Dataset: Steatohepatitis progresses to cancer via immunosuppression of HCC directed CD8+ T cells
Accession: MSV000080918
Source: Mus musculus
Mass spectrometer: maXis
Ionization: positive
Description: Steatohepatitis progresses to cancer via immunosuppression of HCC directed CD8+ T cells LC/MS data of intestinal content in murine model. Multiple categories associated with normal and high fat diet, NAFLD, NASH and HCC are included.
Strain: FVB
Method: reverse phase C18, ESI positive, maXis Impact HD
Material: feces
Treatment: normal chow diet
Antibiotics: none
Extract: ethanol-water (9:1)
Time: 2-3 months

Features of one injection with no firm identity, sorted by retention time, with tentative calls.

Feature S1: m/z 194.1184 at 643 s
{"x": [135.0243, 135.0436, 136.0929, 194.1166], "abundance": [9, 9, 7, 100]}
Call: Composition C11H16NO2+; not identified further. A better scan would help confirm this.

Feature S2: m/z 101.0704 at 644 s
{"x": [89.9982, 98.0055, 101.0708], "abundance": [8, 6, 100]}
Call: Ion formula probably C4H9N2O+. A better scan would help confirm this.

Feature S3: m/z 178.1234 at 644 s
{"x": [119.0493, 135.0271, 178.1231], "abundance": [21, 6, 100], "annotation": ["C8H7O+", "", "precursor"]}
Call: Ion formula probably C11H16NO+. A better scan would help confirm this. Confidence 0.86.

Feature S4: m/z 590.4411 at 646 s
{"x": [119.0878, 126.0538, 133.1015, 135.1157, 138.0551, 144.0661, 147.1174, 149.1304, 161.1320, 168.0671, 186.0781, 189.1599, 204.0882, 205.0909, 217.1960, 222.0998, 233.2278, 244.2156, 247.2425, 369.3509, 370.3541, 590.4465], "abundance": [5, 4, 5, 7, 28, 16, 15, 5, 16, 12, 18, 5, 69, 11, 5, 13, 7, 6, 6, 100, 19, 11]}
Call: By mass alone: 161.1320 C12H17+, 147.1174 C11H15+, 144.0661 C6H10NO3+, 138.0551 C7H8NO2+. No confident formula. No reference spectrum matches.

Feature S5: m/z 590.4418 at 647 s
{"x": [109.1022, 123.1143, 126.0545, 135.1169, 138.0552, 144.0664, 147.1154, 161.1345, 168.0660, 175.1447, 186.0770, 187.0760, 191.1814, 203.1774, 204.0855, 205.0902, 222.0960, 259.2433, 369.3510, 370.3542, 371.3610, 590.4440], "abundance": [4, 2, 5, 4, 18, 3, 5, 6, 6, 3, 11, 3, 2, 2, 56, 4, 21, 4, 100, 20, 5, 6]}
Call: By mass alone: 168.0660 C8H10NO3+, 138.0552 C7H8NO2+. No confident formula. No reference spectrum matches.

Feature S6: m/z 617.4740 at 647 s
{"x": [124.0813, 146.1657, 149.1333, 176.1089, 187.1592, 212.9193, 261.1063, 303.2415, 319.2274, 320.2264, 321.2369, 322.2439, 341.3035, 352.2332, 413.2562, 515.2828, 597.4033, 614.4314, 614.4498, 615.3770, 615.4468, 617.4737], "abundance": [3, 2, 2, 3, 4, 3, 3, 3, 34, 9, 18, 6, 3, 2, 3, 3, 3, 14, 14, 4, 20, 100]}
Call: Ion formula probably C36H66NaO6+. A better scan would help confirm this.

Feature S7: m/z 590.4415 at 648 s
{"x": [109.1005, 126.0539, 127.0394, 135.1172, 138.0531, 144.0619, 147.1184, 149.1323, 161.1332, 168.0640, 175.1489, 186.0759, 187.0797, 204.0865, 205.0905, 215.1801, 222.0979, 229.1925, 243.2092, 369.3509, 370.3553, 590.4423], "abundance": [3, 7, 3, 7, 23, 7, 9, 4, 14, 9, 4, 11, 4, 57, 5, 5, 21, 4, 4, 100, 29, 11], "annotation": ["", "", "", "C10H15+", "", "", "", "", "C12H17+", "", "C13H19+", "C8H12NO4+", "", "C8H14NO5+", "", "C16H23+", "C8H16NO6+", "", "", "C27H45+", "", "precursor"]}
Call: [M+H]+ of C35H59NO6; best candidate, uncertain: CC(=O)NC1C(OC2CCC3(C)C(=CCC4C3CCC3(C)C(C(C)CCCC(C)C)CCC43)C2)OC(CO)C(O)C1O. Confidence 0.70.
Ranked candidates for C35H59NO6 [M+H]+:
  CC(=O)NC1C(OC2CCC3(C)C(=CCC4C3CCC3(C)C(C(C)CCCC(C)C)CCC43)C2)OC(CO)C(O)C1O: 70%
  not listed: 30%

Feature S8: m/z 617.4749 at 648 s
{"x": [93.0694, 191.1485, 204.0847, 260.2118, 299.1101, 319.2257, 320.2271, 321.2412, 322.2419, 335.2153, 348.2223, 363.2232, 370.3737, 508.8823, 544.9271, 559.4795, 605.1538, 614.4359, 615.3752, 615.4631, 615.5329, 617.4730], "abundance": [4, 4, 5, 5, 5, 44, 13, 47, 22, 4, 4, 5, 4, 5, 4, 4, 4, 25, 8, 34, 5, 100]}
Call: Ion formula probably C36H66NaO6+. A better scan would help confirm this.

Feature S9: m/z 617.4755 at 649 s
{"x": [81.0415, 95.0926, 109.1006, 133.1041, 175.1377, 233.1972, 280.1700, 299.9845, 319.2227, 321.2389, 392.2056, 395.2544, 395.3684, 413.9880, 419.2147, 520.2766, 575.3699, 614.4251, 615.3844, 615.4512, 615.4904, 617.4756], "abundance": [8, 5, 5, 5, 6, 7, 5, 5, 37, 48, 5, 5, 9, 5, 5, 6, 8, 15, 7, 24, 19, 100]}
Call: Ion formula probably C36H66NaO6+.

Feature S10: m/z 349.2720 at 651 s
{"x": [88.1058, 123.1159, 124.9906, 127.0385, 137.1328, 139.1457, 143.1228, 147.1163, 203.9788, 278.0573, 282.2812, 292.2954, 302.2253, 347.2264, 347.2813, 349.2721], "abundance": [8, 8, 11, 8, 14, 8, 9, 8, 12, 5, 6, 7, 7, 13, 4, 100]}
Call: Ion formula probably C20H38NaO3+. Another ion of the same compound would help confirm this.

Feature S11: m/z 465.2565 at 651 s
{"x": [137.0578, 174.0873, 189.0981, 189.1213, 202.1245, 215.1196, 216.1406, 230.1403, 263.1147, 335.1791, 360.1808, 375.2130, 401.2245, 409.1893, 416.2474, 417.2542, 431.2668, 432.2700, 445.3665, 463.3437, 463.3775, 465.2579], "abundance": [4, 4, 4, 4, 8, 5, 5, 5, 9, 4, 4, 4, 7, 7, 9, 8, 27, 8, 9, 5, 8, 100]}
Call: Neutral losses: CH4S to 417.2542. By mass alone: 174.0873 C6H12N3O3+. No confident formula. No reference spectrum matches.

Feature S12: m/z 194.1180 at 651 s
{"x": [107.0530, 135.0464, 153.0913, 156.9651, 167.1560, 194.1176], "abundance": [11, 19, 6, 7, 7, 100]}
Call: Ion formula probably C11H16NO2+.

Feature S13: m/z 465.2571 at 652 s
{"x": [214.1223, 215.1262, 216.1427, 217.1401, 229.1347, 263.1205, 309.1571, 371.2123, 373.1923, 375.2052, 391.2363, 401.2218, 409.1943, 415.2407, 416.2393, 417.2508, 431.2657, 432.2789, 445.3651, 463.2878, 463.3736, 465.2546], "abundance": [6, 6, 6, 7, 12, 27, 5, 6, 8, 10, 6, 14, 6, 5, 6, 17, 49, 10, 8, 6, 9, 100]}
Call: Neutral losses: C4H8 to 409.1943. No confident formula. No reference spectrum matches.

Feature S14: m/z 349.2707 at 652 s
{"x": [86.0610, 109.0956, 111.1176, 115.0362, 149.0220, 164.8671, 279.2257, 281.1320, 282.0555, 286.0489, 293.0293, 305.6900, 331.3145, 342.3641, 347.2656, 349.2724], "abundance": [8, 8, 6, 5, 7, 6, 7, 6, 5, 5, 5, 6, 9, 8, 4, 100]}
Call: Ion formula probably C20H38NaO3+. Another ion of the same compound would help confirm this.

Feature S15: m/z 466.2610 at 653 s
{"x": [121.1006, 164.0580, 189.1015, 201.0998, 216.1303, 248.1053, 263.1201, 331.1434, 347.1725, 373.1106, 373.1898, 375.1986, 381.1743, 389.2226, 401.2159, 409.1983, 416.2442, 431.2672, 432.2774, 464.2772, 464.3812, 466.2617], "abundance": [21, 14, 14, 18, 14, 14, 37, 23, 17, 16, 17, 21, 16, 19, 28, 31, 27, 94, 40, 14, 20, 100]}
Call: Neutral losses: C3H9NO2 to 375.1986. By mass alone: 121.1006 C9H13+. No confident formula. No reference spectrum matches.

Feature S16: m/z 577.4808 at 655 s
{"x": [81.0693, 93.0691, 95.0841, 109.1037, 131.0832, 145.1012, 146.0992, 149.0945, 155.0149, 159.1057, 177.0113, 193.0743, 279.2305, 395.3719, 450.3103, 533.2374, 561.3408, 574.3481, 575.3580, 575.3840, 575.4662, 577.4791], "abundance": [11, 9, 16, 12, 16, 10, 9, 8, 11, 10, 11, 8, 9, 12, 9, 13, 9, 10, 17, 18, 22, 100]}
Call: Ion formula probably C36H65O5+. A better scan would help confirm this.

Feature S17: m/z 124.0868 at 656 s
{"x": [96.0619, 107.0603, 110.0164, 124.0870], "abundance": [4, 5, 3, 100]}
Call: C6H10N3+; most likely C6H9N3 as [M+H]+. No structure assigned.

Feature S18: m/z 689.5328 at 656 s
{"x": [133.0952, 161.1306, 173.1322, 185.1334, 187.1507, 227.1777, 261.2198, 281.2462, 313.2097, 337.2590, 355.2239, 355.2632, 356.2670, 357.2757, 373.2790, 635.4992, 653.5135, 654.5131, 655.5248, 686.4387, 687.3839, 687.4689], "abundance": [7, 8, 8, 9, 8, 7, 9, 12, 8, 11, 9, 100, 35, 7, 8, 8, 76, 21, 10, 7, 9, 42], "annotation": ["", "", "C13H17+", "C14H17+", "", "", "", "C18H33O2+", "", "C17H37O6+", "", "C24H35O2+", "", "", "", "", "C42H69O5+", "", "", "", "", ""]}
Call: Composition C42H73O7+; not identified further. A better scan would help confirm this. Confidence 0.94.

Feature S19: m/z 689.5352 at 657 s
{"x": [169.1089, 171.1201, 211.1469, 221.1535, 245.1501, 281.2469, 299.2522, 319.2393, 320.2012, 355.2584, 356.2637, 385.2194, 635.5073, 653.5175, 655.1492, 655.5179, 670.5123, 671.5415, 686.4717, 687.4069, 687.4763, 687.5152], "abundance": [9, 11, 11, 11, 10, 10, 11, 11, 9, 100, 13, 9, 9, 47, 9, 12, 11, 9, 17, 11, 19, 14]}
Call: Composition C42H73O7+; not identified further. A better scan would help confirm this. Much of the strong signal is not assigned to this ion.

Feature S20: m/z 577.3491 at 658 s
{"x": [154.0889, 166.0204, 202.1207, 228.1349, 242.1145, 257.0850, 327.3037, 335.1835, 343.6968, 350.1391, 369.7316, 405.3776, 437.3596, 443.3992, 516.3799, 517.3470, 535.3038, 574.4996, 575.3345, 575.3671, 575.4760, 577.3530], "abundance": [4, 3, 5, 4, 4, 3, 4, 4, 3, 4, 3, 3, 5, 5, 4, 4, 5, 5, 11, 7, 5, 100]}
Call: Ion formula probably C34H50NaO6+. Another ion of the same compound would help confirm this.

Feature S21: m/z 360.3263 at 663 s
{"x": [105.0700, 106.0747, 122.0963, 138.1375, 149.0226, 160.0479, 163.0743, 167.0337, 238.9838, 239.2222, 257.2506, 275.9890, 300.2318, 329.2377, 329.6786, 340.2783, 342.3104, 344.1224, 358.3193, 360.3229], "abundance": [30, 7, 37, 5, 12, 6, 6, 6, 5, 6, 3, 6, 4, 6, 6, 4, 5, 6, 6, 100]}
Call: By mass alone: 122.0963 C8H12N+, 105.0700 C8H9+. No confident formula. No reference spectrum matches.

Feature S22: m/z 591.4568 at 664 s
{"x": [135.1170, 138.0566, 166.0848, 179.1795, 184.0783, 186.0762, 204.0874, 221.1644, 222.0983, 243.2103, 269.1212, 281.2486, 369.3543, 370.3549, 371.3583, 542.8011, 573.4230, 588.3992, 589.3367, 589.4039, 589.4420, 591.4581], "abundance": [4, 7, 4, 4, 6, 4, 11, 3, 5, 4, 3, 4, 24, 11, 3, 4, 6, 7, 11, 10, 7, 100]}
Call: By mass alone: 135.1170 C10H15+. No confident formula. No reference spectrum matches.
